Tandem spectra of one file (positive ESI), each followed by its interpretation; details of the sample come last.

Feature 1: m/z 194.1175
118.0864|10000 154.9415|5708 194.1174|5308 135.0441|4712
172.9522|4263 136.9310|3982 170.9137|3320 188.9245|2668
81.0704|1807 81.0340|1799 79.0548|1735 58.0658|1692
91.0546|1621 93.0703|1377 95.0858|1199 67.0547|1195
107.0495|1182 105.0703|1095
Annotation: Ion formula C11H16NO2+; adduct and structure open. This scan alone may not settle the call. Observed at 26 s.
Peaks:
58.0658 C3H8N+
67.0547 C5H7+
79.0548 C6H7+
81.0340 C5H5O+
81.0704 C6H9+
91.0546 C7H7+
93.0703 C7H9+
95.0858 C7H11+ (C4H5NO2 lost)
105.0703 C8H9+ (C3H7NO2 lost)
107.0495 C7H7O+ (C4H9NO lost)
118.0864 C5H12NO2+ (C6H4 lost)
135.0441 C8H7O2+ (C3H9N lost)
194.1174 C11H16NO2+ precursor

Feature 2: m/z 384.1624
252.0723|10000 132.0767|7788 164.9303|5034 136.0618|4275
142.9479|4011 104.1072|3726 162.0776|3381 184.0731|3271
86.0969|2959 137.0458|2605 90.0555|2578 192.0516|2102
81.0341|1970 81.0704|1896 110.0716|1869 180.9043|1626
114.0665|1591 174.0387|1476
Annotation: Fragments with one fitting formula: 114.0665 C4H8N3O+, 110.0716 C5H8N3+, 104.1072 C5H14NO+, 90.0555 C3H8NO2+, 86.0969 C5H12N+, 81.0704 C6H9+, 81.0341 C5H5O+. Observed at 26 s.

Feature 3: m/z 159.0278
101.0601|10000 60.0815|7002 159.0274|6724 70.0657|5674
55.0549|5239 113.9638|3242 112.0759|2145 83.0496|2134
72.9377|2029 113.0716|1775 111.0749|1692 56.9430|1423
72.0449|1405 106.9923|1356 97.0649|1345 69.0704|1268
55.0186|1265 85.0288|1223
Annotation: Precursor loses C2H2O3 to 85.0288. Fragments with one fitting formula: 85.0288 C4H5O2+, 83.0496 C5H7O+, 55.0549 C4H7+, 55.0186 C3H3O+. Observed at 26 s.

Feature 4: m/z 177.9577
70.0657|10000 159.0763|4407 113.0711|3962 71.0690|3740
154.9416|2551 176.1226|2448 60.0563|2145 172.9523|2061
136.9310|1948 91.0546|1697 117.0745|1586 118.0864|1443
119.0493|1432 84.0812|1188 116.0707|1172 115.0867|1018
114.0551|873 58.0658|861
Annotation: Likely inorganic or metal-containing ion. This scan alone may not settle the call. Observed at 27 s.

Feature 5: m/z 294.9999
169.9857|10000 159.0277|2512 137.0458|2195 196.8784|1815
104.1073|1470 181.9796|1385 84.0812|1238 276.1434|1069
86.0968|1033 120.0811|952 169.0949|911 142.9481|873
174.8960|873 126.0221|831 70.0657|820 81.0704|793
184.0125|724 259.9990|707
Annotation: Fragments with one fitting formula: 86.0968 C5H12N+, 84.0812 C5H10N+, 81.0704 C6H9+, 70.0657 C4H8N+. Observed at 27 s.

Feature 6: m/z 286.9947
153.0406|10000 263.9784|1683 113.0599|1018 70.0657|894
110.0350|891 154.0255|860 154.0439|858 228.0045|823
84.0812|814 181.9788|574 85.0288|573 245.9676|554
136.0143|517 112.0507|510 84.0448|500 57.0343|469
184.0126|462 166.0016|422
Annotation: Fragments with one fitting formula: 85.0288 C4H5O2+, 84.0812 C5H10N+, 70.0657 C4H8N+. Observed at 27 s.

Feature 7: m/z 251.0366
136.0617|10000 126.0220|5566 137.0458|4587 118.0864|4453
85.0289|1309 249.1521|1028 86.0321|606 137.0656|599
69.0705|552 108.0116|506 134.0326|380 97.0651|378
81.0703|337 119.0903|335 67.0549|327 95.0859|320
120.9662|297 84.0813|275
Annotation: Best ion formula, uncertain: C4H15N2O6S2+. The call may need more than this one scan. Observed at 27 s.
Peaks:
85.0289 C4H5O2+
108.0116 C2H6NO2S+
126.0220 C2H8NO3S+
136.0617 C4H10NO4+
137.0458 C4H9O5+

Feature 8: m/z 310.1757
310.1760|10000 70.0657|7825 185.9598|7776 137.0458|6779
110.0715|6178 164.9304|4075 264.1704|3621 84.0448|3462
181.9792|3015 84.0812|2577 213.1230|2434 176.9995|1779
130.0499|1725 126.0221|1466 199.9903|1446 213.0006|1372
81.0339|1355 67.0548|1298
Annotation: Tentatively Pro-Pro-Pro, O=C(O)C1CCCN1C(=O)C1CCCN1C(=O)C1CCCN1 or a related isomer (C15H23N3O4, [M+H]+). Observed at 28 s.
Peaks:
67.0548 C5H7+
70.0657 C4H8N+
81.0339 C5H5O+
84.0448 C4H6NO+
84.0812 C5H10N+
110.0715 C5H8N3+
130.0499 C5H8NO3+
213.1230 C10H17N2O3+ (C5H7NO lost)
264.1704 C14H22N3O2+ (CH2O2 lost)
310.1760 C15H24N3O4+ precursor
Ranked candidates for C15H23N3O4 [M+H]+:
Pro-Pro-Pro, O=C(O)C1CCCN1C(=O)C1CCCN1C(=O)C1CCCN1: 0.56
none of these: 0.44

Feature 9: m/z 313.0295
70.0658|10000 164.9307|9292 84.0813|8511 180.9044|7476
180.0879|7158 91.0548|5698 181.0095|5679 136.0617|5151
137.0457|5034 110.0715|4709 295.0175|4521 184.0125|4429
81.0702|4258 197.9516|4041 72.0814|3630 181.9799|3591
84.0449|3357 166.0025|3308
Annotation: Fragments with one fitting formula: 110.0715 C5H8N3+, 91.0548 C7H7+, 84.0813 C5H10N+, 84.0449 C4H6NO+, 81.0702 C6H9+, 72.0814 C4H10N+, 70.0658 C4H8N+. Observed at 28 s.

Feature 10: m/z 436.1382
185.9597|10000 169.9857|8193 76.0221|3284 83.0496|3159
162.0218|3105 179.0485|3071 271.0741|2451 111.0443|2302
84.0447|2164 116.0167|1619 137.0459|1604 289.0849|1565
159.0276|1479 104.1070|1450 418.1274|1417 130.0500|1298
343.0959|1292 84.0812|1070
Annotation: Ion C16H26N3O9S+, likely [M+H]+ of C16H25N3O9S; structure open. Likely class: Carboxylic acids and derivatives. Observed at 28 s.
Peaks:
76.0221 C2H6NS+
83.0496 C5H7O+
84.0447 C4H6NO+
84.0812 C5H10N+
104.1070 C5H14NO+
111.0443 C6H7O2+
116.0167 C4H6NOS+
130.0500 C5H8NO3+
162.0218 C5H8NO3S+
179.0485 C5H11N2O3S+
289.0849 C11H17N2O5S+
343.0959 C14H19N2O6S+ (C2H7NO3 lost)
418.1274 C16H24N3O8S+ (H2O lost)

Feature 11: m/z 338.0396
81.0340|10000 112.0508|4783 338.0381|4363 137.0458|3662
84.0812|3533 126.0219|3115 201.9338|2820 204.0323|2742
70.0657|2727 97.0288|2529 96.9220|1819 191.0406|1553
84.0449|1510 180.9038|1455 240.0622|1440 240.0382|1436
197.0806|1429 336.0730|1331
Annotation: Fragments with one fitting formula: 112.0508 C4H6N3O+, 97.0288 C5H5O2+, 84.0812 C5H10N+, 84.0449 C4H6NO+, 81.0340 C5H5O+, 70.0657 C4H8N+. Observed at 29 s.

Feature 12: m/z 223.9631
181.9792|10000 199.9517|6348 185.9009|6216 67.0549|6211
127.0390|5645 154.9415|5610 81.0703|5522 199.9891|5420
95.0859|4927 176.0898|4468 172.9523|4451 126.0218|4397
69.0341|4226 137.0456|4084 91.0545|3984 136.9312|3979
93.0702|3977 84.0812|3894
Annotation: Unknown. Observed at 29 s.

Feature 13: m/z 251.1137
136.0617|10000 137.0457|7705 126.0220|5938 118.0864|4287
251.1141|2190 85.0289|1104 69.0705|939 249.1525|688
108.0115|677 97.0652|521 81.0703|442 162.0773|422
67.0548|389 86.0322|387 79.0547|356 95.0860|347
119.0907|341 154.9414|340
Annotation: Best ion formula, uncertain: C11H15N4O3+. Observed at 29 s.
Peaks:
69.0705 C5H9+
81.0703 C6H9+
85.0289 C4H5O2+
97.0652 C6H9O+
118.0864 C5H12NO2+
137.0457 C5H5N4O+
251.1141 C11H15N4O3+ precursor
Ranked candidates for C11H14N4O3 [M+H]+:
Aristeromycin M, CC1CC(n2cnc3c(=O)[nH]cnc32)C(O)C1O: 0.10
O=c1[nH]cnc2c1ncn2C1CC(CO)C1CO: 0.03
none of these: 0.87

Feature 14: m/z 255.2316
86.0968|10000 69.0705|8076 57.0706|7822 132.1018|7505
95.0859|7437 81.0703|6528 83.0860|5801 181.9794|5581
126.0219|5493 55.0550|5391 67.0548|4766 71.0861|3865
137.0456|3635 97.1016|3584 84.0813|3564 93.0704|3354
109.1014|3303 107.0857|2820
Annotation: Fragments with one fitting formula: 109.1014 C8H13+, 97.1016 C7H13+, 95.0859 C7H11+, 83.0860 C6H11+, 81.0703 C6H9+, 71.0861 C5H11+, 69.0705 C5H9+, 67.0548 C5H7+, 57.0706 C4H9+, 55.0550 C4H7+. Observed at 30 s.

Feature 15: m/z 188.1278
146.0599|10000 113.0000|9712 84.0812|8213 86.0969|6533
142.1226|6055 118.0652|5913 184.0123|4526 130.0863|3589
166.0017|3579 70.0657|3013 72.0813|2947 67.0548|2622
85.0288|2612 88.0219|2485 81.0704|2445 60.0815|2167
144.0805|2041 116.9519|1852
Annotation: Best ion formula, uncertain: C9H18NO3+. Observed at 30 s.
Peaks:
60.0815 C3H10N+
67.0548 C5H7+
70.0657 C4H8N+
72.0813 C4H10N+
81.0704 C6H9+
84.0812 C5H10N+
85.0288 C4H5O2+
86.0969 C5H12N+
118.0652 C8H8N+ (CH10O3 lost)
130.0863 C6H12NO2+ (C3H6O lost)
142.1226 C8H16NO+ (CH2O2 lost)

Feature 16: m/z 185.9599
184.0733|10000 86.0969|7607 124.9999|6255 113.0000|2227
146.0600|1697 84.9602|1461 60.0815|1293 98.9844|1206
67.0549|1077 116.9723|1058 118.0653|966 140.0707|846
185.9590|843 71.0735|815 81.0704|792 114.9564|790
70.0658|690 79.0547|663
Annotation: Not annotated. Observed at 31 s.

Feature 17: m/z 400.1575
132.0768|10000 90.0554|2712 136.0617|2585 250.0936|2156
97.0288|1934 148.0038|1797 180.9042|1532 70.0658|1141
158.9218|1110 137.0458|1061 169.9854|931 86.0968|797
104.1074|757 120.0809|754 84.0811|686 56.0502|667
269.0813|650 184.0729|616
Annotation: Fragments with one fitting formula: 120.0809 C8H10N+, 104.1074 C5H14NO+, 97.0288 C5H5O2+, 90.0554 C3H8NO2+, 86.0968 C5H12N+, 84.0811 C5H10N+, 70.0658 C4H8N+, 56.0502 C3H6N+. Observed at 31 s.

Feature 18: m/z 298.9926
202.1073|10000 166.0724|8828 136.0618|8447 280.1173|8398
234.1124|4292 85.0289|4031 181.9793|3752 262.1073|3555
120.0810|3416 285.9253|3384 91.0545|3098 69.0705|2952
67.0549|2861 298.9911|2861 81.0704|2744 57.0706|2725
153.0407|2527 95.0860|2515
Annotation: Fragments with one fitting formula: 95.0860 C7H11+, 91.0545 C7H7+, 85.0289 C4H5O2+, 81.0704 C6H9+, 69.0705 C5H9+, 67.0549 C5H7+, 57.0706 C4H9+. Observed at 32 s.

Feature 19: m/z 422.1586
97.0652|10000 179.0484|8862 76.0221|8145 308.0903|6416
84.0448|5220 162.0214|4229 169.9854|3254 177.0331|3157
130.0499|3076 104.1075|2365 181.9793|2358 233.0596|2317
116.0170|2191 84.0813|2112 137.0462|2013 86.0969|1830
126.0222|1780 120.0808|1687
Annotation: Ion C16H28N3O8S+, likely [M+H]+ of C16H27N3O8S; structure open. Likely class: Carboxylic acids and derivatives. Observed at 32 s.
Peaks:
76.0221 C2H6NS+
84.0448 C4H6NO+
84.0813 C5H10N+
86.0969 C5H12N+
97.0652 C6H9O+
104.1075 C5H14NO+
116.0170 C4H6NOS+
120.0808 C8H10N+
126.0222 C2H8NO3S+
130.0499 C5H8NO3+
179.0484 C5H11N2O3S+
233.0596 C8H13N2O4S+
Ranked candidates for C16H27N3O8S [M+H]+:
CCC(O)C(CC=O)SCC(NC(=O)CCC(N)C(=O)O)C(=O)NCC(=O)O (in silico): 0.13
none of these: 0.87

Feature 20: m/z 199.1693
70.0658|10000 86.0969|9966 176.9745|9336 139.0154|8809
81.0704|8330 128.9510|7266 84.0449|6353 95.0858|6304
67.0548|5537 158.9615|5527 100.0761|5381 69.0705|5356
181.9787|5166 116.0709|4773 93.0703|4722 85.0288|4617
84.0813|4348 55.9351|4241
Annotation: Fragments with one fitting formula: 95.0858 C7H11+, 85.0288 C4H5O2+, 81.0704 C6H9+, 69.0705 C5H9+, 67.0548 C5H7+. Observed at 32 s.

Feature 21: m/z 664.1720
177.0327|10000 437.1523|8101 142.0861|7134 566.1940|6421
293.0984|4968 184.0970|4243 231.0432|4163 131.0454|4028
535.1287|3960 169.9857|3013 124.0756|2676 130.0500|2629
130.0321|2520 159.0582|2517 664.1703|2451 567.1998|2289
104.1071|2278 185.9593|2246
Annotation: Fragments with one fitting formula: 130.0500 C5H8NO3+, 104.1071 C5H14NO+. Observed at 33 s.

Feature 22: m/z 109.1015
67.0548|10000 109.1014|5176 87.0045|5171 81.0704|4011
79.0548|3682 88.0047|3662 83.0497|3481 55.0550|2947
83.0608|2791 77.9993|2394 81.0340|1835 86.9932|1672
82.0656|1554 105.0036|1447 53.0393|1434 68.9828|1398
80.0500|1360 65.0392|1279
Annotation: Best ion formula, uncertain: C8H13+. Observed at 34 s.

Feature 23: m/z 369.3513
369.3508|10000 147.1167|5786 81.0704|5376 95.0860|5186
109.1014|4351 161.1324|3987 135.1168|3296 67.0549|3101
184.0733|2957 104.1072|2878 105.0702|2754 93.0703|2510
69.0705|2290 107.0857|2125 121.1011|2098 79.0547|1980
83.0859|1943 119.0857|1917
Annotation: Fragments with one fitting formula: 161.1324 C12H17+, 147.1167 C11H15+, 135.1168 C10H15+, 121.1011 C9H13+, 119.0857 C9H11+, 109.1014 C8H13+, 107.0857 C8H11+, 105.0702 C8H9+, 104.1072 C5H14NO+, 95.0860 C7H11+, 93.0703 C7H9+, 83.0859 C6H11+, 81.0704 C6H9+, 79.0547 C6H7+, 69.0705 C5H9+, 67.0549 C5H7+. Observed at 34 s.

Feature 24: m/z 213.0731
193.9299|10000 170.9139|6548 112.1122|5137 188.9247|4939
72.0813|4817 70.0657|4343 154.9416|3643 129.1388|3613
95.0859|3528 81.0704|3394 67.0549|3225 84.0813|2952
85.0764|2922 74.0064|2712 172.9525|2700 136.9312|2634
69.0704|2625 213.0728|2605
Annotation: Fragments with one fitting formula: 81.0704 C6H9+, 69.0704 C5H9+, 67.0549 C5H7+. Observed at 34 s.

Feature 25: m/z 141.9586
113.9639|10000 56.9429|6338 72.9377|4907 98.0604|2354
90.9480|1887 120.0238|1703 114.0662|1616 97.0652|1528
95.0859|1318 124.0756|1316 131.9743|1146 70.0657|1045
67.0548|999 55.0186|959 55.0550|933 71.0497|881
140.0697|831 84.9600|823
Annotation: Likely iron adduct ion: FeC3H4NO2+. Observed at 35 s.

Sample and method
Species: Mus musculus
Instrument: Q Exactive
Preparation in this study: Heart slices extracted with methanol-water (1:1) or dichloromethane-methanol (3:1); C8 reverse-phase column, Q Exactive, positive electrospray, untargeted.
Extract: methanol-water (1:1)
Method: C8 column, positive mode, Q Exactive
Material: heart slices
Latitude and longitude as deposited: 35.19 N, 97.44 W
Treatment: carnitine
Project: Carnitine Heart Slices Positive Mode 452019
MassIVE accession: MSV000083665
